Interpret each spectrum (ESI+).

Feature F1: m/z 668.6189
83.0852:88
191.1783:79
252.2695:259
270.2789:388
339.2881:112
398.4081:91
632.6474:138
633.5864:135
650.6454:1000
The ion is C41H82NO5+. Much of the strong signal is not assigned to this ion. The spectrum may be mixed. Retention time: 19.1 min. CE 30.

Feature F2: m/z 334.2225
65.9045:612
84.9356:586
97.0649:856 C6H9O+
110.1231:582
113.0594:1000 C6H9O2+
171.1016:675 C9H15O3+
292.8898:597
The ion is C16H32NO6+. A better scan would help confirm this. The spectrum may be mixed. Retention time: 19.1 min. CE 30.

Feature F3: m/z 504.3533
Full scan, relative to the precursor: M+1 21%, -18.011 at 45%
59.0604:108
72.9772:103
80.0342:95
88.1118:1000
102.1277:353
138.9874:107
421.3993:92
Formula candidates: C26H50NO8+ (score 0.82, explains 70%). If C26H50NO8+: main product ions: 138.9874 C2H3O7+, 102.1277 C6H16N+, 88.1118 C5H14N+, 80.0342 CH6NO3+. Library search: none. Retention time: 19.1 min. CE 30.

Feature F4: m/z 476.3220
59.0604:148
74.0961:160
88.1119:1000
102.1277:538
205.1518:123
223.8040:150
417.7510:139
Low-mass fragments fit 102.1277 C6H16N+, 88.1119 C5H14N+, 74.0961 C4H12N+, 59.0604 C2H7N2+. No confident formula. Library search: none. The spectrum may be mixed. Retention time: 19.1 min. CE 30.

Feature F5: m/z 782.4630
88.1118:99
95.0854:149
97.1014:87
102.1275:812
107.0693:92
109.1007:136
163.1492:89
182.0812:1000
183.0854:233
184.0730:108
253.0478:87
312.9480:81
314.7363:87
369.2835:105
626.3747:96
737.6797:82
Low-mass fragments fit 109.1007 C8H13+, 102.1275 C6H16N+, 97.1014 C7H13+, 95.0854 C7H11+, 88.1118 C5H14N+. No confident formula. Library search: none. The spectrum may be mixed. Retention time: 19.1 min. CE 30.

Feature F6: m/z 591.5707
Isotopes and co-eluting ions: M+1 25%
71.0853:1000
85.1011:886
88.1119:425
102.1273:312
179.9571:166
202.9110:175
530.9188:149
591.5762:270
Low-mass fragments fit 102.1273 C6H16N+, 88.1119 C5H14N+, 85.1011 C6H13+, 71.0853 C5H11+. No confident formula. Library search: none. Retention time: 19.1 min. CE 30.

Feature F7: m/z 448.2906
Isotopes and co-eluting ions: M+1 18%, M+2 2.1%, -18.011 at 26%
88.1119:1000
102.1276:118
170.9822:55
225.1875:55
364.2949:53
Low-mass fragments fit 102.1276 C6H16N+, 88.1119 C5H14N+. Formula candidates: C22H42NO8+ (score 0.51, explains 66%). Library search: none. Retention time: 19.1 min. CE 30.

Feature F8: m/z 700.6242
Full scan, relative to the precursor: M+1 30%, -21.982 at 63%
78.0712:796
85.0644:496 C5H9O+
86.0947:465
89.0596:654
133.0860:1000
163.1507:519
Ion formula probably C45H82NO4+. A better scan would help confirm this. Retention time: 19.1 min. CE 30.

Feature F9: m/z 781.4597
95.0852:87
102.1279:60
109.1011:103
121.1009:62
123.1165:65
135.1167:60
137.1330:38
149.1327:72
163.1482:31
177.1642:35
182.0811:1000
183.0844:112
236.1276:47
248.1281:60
Low-mass fragments fit 149.1327 C11H17+, 135.1167 C10H15+, 123.1165 C9H15+, 121.1009 C9H13+, 109.1011 C8H13+, 102.1279 C6H16N+, 95.0852 C7H11+. No confident formula. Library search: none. The spectrum may be mixed. Retention time: 19.1 min. CE 30.

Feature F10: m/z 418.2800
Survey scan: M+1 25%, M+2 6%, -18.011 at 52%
74.0963:271 C4H12N+
88.1119:1000 C5H14N+
97.0645:133 C6H9O+
102.1274:336 C6H16N+
167.0826:118
Ion formula probably C21H40NO7+. A better scan would help confirm this. Retention time: 19.1 min. CE 30.

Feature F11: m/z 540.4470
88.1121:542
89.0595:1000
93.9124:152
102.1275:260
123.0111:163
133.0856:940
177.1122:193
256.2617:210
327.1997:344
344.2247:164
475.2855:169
Ion formula probably C28H62NO8+. Likely class: Organooxygen compounds. The spectrum may be mixed. Retention time: 19.1 min. CE 30.

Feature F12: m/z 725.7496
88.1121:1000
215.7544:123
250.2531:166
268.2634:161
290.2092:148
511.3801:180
Low-mass fragments fit 88.1121 C5H14N+. Formula candidates: C46H97N2O3+ (score 0.32, explains 61%). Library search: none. The spectrum may be mixed. Retention time: 19.1 min. CE 30.

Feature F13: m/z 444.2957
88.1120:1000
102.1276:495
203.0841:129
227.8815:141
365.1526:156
Low-mass fragments fit 102.1276 C6H16N+, 88.1120 C5H14N+. Formula candidates: C23H42NO7+ (score 0.39, explains 60%). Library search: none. The spectrum may be mixed. Retention time: 19.1 min. CE 30.

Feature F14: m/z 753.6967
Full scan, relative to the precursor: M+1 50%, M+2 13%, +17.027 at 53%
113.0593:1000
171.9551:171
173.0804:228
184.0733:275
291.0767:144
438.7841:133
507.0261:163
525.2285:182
Formula candidates: C47H93O6+ (score 0.64, explains 37%). If right, neutral C47H92O6, [M+H]+. If C47H93O6+: fragments: 173.0804 C8H13O4+, 113.0593 C6H9O2+. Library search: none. Retention time: 19.1 min. CE 30.

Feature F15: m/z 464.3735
55.8818:114
74.0964:1000 C4H12N+
88.1121:546 C5H14N+
102.1275:172 C6H16N+
110.3265:119
127.2219:110
The ion is C28H50NO4+. The spectrum may be mixed. Retention time: 19.1 min. CE 30.

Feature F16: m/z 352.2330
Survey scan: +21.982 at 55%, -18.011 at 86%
101.0597:1000 C5H9O2+
114.0673:842
120.0368:767
132.1456:822
Ion formula probably C16H34NO7+. Another ion of the same compound would help confirm this. Retention time: 19.1 min. CE 30.

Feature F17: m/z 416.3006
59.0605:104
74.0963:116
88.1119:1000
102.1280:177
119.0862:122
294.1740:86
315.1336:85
Formula candidates: C22H42NO6+ (score 0.67, explains 58%). If right, neutral C22H41NO6, [M+H]+. If C22H42NO6+: fragments: 119.0862 C9H11+, 102.1280 C6H16N+, 88.1119 C5H14N+, 74.0963 C4H12N+. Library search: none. The spectrum may be mixed. Retention time: 19.1 min. CE 30.

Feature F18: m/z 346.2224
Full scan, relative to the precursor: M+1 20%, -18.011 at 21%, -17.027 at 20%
74.0964:372 C4H12N+
88.1121:1000 C5H14N+
137.0937:348
262.8045:304
309.6969:320
334.2620:308
Ion formula probably C17H32NO6+. A better scan would help confirm this. Retention time: 19.1 min. CE 30.

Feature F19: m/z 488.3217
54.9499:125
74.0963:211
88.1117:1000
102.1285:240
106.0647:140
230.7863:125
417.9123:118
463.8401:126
Low-mass fragments fit 106.0647 C7H8N+, 88.1117 C5H14N+, 74.0963 C4H12N+. Formula candidates: C25H46NO8+ (score 0.68, explains 49%). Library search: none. The spectrum may be mixed. Retention time: 19.1 min. CE 30.

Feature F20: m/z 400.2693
88.1119:1000 C5H14N+
102.1278:406 C6H16N+
118.0229:132
135.8274:150
268.2325:120
386.1806:120
Ion formula probably C21H38NO6+. Another ion of the same compound would help confirm this. The spectrum may be mixed. Retention time: 19.1 min. CE 30.

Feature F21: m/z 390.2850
57.0699:86 C4H9+
71.0855:123 C5H11+
74.0965:45 C4H12N+
88.1118:196 C5H14N+
149.0232:1000 C8H5O3+
167.0336:123 C8H7O4+
Ion formula probably C20H40NO6+. Another ion of the same compound would help confirm this. The spectrum may be mixed. Retention time: 19.1 min. CE 30.

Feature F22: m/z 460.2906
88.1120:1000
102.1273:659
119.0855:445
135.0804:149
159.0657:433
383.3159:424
Formula candidates: C23H42NO8+ (score 0.73, explains 69%). If C23H42NO8+: peaks explained: 159.0657 C7H11O4+, 135.0804 C9H11O+, 119.0855 C9H11+. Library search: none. The spectrum may be mixed. Retention time: 19.1 min. CE 30.

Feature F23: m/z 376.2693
74.0968:149 C4H12N+
88.1120:1000 C5H14N+
99.0438:177 C5H7O2+
299.8205:124
Ion formula probably C19H38NO6+. The spectrum may be mixed. Retention time: 19.1 min. CE 30.

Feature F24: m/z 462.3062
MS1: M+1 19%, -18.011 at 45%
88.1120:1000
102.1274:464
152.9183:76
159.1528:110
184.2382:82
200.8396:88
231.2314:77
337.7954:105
Low-mass fragments fit 102.1274 C6H16N+, 88.1120 C5H14N+. Formula candidates: C23H44NO8+ (score 0.68, explains 56%). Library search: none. Retention time: 19.1 min. CE 30.

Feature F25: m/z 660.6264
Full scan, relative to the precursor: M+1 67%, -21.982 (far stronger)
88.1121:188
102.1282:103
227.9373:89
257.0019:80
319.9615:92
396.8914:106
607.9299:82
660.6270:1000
The ion is C41H83NNaO3+. Another ion of the same compound would help confirm this. Retention time: 19.1 min. CE 30.

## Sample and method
Instrument: Thermo Orbitrap ID-X Tribrid
Method: positive mode lipidomics, C18
Run type: pooled QC
Sample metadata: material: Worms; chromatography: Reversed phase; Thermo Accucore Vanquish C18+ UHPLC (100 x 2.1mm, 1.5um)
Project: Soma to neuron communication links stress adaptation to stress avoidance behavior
